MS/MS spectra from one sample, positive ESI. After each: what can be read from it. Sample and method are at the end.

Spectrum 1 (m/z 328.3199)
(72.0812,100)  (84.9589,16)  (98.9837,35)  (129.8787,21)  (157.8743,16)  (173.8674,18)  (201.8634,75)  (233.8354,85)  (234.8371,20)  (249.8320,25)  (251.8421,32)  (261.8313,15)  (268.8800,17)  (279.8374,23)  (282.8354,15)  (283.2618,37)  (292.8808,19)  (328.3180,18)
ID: Composition C20H42NO2+; not identified further. Some main peaks are unassigned, so the spectrum may be mixed.

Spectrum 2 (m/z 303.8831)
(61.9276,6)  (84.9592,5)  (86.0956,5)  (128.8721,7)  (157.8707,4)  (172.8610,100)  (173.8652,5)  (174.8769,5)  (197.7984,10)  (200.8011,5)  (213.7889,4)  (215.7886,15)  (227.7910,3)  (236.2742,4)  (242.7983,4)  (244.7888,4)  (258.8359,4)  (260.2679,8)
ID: Reads as inorganic or metal-containing ion.

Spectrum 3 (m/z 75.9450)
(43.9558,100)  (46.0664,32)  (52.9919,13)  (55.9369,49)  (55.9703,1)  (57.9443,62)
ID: Reads as inorganic or metal-containing ion.

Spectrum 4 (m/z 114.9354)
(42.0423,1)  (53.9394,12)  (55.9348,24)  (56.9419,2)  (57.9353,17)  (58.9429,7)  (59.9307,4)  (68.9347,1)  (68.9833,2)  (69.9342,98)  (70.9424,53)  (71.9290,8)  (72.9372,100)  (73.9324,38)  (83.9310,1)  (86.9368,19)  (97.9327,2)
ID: Reads as inorganic or metal-containing ion.

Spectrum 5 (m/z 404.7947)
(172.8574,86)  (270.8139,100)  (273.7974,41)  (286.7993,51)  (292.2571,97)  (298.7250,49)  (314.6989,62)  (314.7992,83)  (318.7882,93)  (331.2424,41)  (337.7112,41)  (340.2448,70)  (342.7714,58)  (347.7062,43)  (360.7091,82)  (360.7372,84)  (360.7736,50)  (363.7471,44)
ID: Reads as inorganic or metal-containing ion.

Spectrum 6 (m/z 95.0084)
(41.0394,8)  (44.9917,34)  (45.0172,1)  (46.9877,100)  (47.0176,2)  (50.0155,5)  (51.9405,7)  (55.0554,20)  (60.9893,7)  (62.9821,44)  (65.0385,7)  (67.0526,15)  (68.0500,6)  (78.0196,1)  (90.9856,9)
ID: Reads as inorganic or metal-containing ion.

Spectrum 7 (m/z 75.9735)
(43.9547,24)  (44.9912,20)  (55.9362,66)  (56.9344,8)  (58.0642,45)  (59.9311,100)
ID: Reads as inorganic or metal-containing ion.

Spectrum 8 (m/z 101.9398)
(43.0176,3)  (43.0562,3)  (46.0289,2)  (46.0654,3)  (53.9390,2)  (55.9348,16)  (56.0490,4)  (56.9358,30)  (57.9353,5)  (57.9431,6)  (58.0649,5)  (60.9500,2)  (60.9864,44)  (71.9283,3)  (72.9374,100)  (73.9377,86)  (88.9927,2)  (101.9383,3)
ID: Reads as inorganic or metal-containing ion.

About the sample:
Organism: Homo sapiens
Mass spectrometer: 6545 Q-TOF LC/MS
Study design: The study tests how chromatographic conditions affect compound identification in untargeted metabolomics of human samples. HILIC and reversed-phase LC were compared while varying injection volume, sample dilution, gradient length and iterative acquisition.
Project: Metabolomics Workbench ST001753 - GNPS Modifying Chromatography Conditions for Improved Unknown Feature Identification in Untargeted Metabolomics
